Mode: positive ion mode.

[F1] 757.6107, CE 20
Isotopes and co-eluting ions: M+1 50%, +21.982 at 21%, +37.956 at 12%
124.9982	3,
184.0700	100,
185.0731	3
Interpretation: Composition C43H86N2O6P+; not identified further. It comes off at 14.8 min.

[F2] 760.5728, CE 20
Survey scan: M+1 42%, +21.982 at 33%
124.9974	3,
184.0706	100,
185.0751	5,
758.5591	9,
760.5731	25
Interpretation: C42H83NO8P+; most likely C42H82NO8P as [M+H]+. No structure assigned. A better scan would help confirm this. It comes off at 14.8 min.
Peak assignments: 184.0706: C5H15NO4P+ | 760.5731: C42H83NO8P+ (precursor)

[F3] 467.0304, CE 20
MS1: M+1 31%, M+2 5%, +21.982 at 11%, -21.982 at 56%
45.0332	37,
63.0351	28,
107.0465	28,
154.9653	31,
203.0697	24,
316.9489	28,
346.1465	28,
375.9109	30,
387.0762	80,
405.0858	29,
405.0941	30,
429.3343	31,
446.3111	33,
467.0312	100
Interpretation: Precursor loses SO3 to 387.0762. By mass alone: 45.0332 C2H5O+. It comes off at 14.8 min.

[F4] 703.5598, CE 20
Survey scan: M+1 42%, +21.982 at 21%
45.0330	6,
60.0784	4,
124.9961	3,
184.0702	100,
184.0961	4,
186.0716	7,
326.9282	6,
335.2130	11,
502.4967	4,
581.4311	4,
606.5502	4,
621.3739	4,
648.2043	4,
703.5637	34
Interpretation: A weak lead: SM 34:2;O2, C39H77N2O6P, [M+H]+. What was isolated is the M+2 isotope of that ion. It comes off at 14.8 min.

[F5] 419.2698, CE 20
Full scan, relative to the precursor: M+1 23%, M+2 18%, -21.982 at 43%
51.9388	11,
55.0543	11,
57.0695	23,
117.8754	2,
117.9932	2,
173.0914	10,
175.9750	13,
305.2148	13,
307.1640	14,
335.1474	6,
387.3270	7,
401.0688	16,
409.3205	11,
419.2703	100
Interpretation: By mass alone: 57.0695 C4H9+, 55.0543 C4H7+. It comes off at 14.8 min.

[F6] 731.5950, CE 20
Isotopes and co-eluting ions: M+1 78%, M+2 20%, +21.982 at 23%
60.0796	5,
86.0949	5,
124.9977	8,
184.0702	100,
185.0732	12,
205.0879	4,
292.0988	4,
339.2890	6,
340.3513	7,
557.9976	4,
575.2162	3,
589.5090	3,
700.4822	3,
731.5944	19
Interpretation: Composition C41H84N2O6P+; not identified further. It comes off at 14.8 min.

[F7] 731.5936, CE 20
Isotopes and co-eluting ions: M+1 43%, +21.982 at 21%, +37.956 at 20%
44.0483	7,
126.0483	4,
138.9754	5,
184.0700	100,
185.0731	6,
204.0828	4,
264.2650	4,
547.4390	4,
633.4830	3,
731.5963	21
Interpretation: Composition C41H84N2O6P+; not identified further. A better scan would help confirm this. It comes off at 14.8 min.

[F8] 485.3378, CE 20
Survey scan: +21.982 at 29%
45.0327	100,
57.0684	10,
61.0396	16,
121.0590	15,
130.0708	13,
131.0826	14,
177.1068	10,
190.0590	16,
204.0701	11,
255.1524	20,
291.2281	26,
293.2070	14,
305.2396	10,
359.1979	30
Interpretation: By mass alone: 57.0684 C4H9+, 45.0327 C2H5O+. It comes off at 14.8 min.

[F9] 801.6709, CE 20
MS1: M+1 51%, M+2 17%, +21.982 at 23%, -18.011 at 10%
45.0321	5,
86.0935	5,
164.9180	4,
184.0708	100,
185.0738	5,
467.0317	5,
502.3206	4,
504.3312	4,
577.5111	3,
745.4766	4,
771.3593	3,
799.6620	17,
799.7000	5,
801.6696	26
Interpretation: C46H94N2O6P+; most likely C46H93N2O6P as [M+H]+. No structure assigned. A better scan would help confirm this. It comes off at 14.8 min.
Peak assignments: 45.0321: C2H5O+ | 184.0708: C5H15NO4P+

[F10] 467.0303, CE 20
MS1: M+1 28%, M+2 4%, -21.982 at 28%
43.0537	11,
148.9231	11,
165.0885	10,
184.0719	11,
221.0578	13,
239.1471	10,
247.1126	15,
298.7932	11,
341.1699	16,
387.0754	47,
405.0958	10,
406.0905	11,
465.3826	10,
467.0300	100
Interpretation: Precursor loses SO3 to 387.0754. By mass alone: 43.0537 C3H7+. It comes off at 14.8 min.

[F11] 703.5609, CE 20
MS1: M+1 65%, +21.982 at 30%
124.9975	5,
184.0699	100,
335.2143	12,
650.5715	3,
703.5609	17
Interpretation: Ion formula probably C39H78N2O6P+. What was isolated is the M+2 isotope of that ion. It comes off at 14.8 min.

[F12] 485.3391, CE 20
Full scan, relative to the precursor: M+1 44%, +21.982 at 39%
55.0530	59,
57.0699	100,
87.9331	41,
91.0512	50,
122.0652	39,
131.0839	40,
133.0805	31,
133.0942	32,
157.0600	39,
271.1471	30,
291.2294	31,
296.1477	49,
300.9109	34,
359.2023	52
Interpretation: By mass alone: 57.0699 C4H9+, 55.0530 C4H7+. It comes off at 14.8 min.

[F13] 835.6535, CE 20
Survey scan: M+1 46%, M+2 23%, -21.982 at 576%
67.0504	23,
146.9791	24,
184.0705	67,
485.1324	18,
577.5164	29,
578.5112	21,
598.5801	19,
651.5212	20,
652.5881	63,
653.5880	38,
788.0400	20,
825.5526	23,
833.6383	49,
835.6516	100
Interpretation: Ion formula probably C47H93N2NaO6P+. This ion alone may not settle the call. It comes off at 14.9 min.

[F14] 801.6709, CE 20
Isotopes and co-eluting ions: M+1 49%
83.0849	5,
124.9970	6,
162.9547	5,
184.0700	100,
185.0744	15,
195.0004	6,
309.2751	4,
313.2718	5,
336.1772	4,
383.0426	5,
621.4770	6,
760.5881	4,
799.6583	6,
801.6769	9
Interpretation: Ion formula probably C46H94N2O6P+. A better scan would help confirm this. It comes off at 14.9 min.

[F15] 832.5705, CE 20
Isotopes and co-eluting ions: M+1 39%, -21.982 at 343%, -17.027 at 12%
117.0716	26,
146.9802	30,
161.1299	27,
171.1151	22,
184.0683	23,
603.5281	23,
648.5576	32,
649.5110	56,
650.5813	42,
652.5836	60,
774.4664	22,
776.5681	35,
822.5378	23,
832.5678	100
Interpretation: Likely the lipid PC 38:4 (C46H84NO8P, [M+Na]+). This ion alone may not settle the call. It comes off at 14.9 min.
Peak assignments: 146.9802: C2H5NaO4P+

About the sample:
Sample origin: Homo sapiens
Instrument: Bruker TIMS tof MS
Preparation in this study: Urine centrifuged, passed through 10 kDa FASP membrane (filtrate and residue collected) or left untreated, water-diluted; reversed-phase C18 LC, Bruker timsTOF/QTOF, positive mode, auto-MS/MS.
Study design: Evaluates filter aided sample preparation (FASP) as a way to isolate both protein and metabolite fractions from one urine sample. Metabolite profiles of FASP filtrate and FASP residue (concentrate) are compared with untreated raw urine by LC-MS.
Extract: untreated raw urine
Material: urine
Run details: sample source: Urine; chromatography: Reversed phase; Bruker Intensity Solo 1.8 C18-2 (2.1 × 100 mm 1.8 μm 90 Å)
Title: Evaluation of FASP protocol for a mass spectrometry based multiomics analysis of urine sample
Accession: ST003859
